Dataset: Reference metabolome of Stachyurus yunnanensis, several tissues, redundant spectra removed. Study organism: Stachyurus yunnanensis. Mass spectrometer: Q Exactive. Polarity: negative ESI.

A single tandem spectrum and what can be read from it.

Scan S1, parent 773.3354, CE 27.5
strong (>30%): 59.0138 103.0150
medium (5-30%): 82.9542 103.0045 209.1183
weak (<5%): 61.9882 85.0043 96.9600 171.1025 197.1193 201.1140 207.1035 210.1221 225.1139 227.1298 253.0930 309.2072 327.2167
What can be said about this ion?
Low-mass fragments fit 103.0045 C3H3O4-, 59.0138 C2H3O2-. Formula: undetermined. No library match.
